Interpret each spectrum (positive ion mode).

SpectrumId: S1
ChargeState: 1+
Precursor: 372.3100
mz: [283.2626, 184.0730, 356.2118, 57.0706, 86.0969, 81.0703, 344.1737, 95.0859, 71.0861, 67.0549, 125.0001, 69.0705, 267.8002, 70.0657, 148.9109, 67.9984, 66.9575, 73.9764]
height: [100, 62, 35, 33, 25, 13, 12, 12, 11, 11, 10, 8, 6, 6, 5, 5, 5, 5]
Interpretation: Small ions: 95.0859 C7H11+, 86.0969 C5H12N+, 81.0703 C6H9+, 71.0861 C5H11+, 70.0657 C4H8N+, 69.0705 C5H9+, 67.0549 C5H7+, 57.0706 C4H9+. Retention 532 s.

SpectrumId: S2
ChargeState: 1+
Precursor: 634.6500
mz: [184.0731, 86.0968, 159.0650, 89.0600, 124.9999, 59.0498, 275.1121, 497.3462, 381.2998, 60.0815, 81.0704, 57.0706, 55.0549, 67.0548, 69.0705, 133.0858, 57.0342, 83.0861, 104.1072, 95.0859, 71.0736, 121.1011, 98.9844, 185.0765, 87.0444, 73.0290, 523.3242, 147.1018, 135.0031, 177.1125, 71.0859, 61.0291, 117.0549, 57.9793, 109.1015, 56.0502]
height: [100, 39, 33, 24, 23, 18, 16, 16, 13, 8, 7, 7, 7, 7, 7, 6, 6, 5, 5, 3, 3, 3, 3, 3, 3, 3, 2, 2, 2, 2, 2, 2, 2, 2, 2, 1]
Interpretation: Small ions: 104.1072 C5H14NO+, 89.0600 C4H9O2+, 86.0968 C5H12N+, 83.0861 C6H11+, 81.0704 C6H9+, 69.0705 C5H9+, 67.0548 C5H7+, 60.0815 C3H10N+, 59.0498 C3H7O+, 57.0706 C4H9+, 57.0342 C3H5O+, 55.0549 C4H7+. Retention 533 s.

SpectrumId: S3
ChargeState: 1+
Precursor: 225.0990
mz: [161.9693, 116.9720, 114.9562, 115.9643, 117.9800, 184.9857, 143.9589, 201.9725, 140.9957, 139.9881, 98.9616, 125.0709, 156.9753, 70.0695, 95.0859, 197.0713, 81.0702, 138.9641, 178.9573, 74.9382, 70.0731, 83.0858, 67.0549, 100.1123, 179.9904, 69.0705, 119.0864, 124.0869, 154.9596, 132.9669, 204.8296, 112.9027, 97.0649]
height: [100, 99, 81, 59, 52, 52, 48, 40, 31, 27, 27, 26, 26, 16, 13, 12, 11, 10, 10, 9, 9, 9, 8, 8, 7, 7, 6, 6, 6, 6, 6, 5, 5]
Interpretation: Reads as inorganic or metal-containing ion. A better scan would help confirm this. Estimated probability 0.78. Retention 533 s.

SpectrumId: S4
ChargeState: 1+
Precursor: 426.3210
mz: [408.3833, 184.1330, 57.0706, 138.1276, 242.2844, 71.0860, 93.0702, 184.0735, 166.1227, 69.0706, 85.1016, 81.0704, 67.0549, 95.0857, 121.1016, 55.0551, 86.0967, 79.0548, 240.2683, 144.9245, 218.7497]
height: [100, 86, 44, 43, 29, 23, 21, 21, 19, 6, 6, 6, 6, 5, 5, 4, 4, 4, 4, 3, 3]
assignment: [null, "C10H18NO2+", "C4H9+", "C9H16N+", "C16H36N+", "C5H11+", "C7H9+", null, "C10H16NO+", "C5H9+", "C6H13+", "C6H9+", "C5H7+", "C7H11+", "C9H13+", null, null, null, null, null, null]
Interpretation: The ion is C24H44NO5+. A better scan would help confirm this. Estimated probability 0.94. Retention 533 s.

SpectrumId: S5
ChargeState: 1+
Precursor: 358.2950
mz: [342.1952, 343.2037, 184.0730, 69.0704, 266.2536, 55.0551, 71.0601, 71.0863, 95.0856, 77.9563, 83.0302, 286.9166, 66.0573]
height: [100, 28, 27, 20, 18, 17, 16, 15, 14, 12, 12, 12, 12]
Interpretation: The ion is C20H40NO4+. A better scan would help confirm this. Retention 533 s.

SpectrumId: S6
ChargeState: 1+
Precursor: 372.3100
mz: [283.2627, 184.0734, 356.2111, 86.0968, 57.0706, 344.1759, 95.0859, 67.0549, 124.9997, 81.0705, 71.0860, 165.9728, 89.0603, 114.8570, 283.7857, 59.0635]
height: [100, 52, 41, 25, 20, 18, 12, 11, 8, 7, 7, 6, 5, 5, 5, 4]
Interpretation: Small ions: 95.0859 C7H11+, 89.0603 C4H9O2+, 86.0968 C5H12N+, 81.0705 C6H9+, 71.0860 C5H11+, 67.0549 C5H7+, 57.0706 C4H9+. Retention 534 s.

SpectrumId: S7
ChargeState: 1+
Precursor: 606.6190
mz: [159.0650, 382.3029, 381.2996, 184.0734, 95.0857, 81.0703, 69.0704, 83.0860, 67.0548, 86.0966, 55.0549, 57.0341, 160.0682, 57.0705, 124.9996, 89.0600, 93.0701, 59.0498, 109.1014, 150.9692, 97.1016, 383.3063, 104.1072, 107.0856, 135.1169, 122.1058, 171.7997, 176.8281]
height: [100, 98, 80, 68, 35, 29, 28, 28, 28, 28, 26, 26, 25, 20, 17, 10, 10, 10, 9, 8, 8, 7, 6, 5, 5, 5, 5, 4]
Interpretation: Small ions: 109.1014 C8H13+, 104.1072 C5H14NO+, 97.1016 C7H13+, 95.0857 C7H11+, 93.0701 C7H9+, 89.0600 C4H9O2+, 86.0966 C5H12N+, 83.0860 C6H11+, 81.0703 C6H9+, 69.0704 C5H9+, 67.0548 C5H7+, 59.0498 C3H7O+, 57.0705 C4H9+, 57.0341 C3H5O+, 55.0549 C4H7+. Retention 534 s.

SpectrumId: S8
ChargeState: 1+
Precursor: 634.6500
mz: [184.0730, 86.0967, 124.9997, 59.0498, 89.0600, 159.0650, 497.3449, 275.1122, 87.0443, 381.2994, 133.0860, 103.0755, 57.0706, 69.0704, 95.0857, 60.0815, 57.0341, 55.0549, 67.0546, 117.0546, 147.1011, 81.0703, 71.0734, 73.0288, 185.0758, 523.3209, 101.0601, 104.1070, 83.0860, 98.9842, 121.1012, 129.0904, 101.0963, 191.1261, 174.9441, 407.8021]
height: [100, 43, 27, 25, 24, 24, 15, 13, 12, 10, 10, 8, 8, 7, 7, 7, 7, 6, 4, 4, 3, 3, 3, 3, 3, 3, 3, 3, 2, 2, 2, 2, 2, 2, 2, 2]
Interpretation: Small ions: 95.0857 C7H11+, 89.0600 C4H9O2+, 87.0443 C4H7O2+, 86.0967 C5H12N+, 69.0704 C5H9+, 60.0815 C3H10N+, 59.0498 C3H7O+, 57.0706 C4H9+, 57.0341 C3H5O+, 55.0549 C4H7+. Retention 534 s.

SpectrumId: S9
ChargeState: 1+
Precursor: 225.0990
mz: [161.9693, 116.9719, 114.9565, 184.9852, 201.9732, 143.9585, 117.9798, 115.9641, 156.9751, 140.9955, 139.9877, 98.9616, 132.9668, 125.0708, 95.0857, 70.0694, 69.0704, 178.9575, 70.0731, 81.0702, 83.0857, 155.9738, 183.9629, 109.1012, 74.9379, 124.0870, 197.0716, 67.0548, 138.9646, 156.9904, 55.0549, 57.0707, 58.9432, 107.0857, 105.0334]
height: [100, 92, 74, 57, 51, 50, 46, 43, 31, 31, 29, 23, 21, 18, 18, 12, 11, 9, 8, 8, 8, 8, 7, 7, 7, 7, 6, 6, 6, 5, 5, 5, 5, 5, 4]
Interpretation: Reads as inorganic or metal-containing ion. A better scan would help confirm this. Estimated probability 0.78. Retention 534 s.

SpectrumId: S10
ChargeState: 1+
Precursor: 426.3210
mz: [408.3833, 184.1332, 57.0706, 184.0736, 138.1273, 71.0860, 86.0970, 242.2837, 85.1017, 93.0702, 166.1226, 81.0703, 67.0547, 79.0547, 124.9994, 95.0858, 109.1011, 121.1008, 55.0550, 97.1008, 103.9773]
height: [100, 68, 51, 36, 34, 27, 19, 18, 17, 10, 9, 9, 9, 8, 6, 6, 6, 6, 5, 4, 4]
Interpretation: Small ions: 95.0858 C7H11+, 93.0702 C7H9+, 86.0970 C5H12N+, 85.1017 C6H13+, 81.0703 C6H9+, 79.0547 C6H7+, 71.0860 C5H11+, 67.0547 C5H7+, 57.0706 C4H9+, 55.0550 C4H7+. Retention 535 s.

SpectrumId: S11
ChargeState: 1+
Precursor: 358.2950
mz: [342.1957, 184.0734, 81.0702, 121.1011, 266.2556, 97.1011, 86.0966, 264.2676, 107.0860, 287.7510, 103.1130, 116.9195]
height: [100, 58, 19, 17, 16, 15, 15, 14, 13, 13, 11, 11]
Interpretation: Small ions: 107.0860 C8H11+, 103.1130 C6H15O+, 97.1011 C7H13+, 86.0966 C5H12N+, 81.0702 C6H9+. Retention 535 s.

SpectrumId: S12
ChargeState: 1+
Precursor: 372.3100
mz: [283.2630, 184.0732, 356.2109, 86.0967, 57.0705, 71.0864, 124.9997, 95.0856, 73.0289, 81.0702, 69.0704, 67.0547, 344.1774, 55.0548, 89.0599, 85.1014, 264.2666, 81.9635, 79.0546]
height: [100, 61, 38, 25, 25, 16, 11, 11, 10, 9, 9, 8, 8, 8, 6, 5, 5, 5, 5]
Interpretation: Small ions: 95.0856 C7H11+, 89.0599 C4H9O2+, 86.0967 C5H12N+, 85.1014 C6H13+, 81.0702 C6H9+, 73.0289 C3H5O2+, 71.0864 C5H11+, 69.0704 C5H9+, 67.0547 C5H7+, 57.0705 C4H9+, 55.0548 C4H7+. Retention 535 s.

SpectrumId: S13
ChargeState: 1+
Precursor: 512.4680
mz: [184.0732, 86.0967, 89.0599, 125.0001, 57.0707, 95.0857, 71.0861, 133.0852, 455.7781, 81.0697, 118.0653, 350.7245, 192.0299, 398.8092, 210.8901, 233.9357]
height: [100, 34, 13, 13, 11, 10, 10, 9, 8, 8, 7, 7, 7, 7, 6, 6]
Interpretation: Small ions: 118.0653 C8H8N+, 95.0857 C7H11+, 89.0599 C4H9O2+, 86.0967 C5H12N+, 71.0861 C5H11+, 57.0707 C4H9+. Retention 535 s.

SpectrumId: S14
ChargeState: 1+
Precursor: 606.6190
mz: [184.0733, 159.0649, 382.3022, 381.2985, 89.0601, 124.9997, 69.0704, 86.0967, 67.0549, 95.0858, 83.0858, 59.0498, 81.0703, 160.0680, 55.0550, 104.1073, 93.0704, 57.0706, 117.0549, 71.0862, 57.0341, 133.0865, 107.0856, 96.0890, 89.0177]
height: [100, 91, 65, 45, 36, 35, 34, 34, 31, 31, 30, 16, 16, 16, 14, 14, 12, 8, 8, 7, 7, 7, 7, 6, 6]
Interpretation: Small ions: 117.0549 C5H9O3+, 107.0856 C8H11+, 104.1073 C5H14NO+, 95.0858 C7H11+, 93.0704 C7H9+, 89.0601 C4H9O2+, 86.0967 C5H12N+, 83.0858 C6H11+, 81.0703 C6H9+, 71.0862 C5H11+, 69.0704 C5H9+, 67.0549 C5H7+, 59.0498 C3H7O+, 57.0706 C4H9+, 57.0341 C3H5O+, 55.0550 C4H7+. Retention 535 s.

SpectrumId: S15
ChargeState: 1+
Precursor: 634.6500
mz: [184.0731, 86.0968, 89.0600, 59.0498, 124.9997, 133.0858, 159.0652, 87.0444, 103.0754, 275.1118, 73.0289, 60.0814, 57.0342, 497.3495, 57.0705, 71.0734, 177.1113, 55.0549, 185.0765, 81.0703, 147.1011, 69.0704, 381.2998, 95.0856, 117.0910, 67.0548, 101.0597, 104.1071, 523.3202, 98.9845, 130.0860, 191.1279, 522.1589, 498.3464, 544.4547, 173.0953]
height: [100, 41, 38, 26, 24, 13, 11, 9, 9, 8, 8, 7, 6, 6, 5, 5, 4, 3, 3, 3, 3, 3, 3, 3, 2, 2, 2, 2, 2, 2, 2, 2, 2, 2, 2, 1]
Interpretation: Small ions: 89.0600 C4H9O2+, 87.0444 C4H7O2+, 86.0968 C5H12N+, 73.0289 C3H5O2+, 60.0814 C3H10N+, 59.0498 C3H7O+, 57.0705 C4H9+, 57.0342 C3H5O+. Retention 535 s.

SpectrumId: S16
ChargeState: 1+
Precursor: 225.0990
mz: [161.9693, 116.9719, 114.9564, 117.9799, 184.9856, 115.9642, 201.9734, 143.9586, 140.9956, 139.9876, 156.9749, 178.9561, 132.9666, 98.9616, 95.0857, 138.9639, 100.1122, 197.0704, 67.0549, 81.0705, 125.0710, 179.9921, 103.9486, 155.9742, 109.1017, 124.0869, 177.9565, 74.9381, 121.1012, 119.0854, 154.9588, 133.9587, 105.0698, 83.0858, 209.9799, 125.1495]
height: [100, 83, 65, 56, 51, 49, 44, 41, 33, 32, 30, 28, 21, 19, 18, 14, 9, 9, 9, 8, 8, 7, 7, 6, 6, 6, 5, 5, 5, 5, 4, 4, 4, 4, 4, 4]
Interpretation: Reads as inorganic or metal-containing ion. A better scan would help confirm this. Estimated probability 0.78. Retention 535 s.

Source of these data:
Species: Papio
Instrument: Q Exactive
Preparation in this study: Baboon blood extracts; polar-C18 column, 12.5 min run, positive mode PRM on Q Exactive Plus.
Material: blood
Method: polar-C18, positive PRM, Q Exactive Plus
Project: Massive UTEP BB Pos PRM 04192019
MassIVE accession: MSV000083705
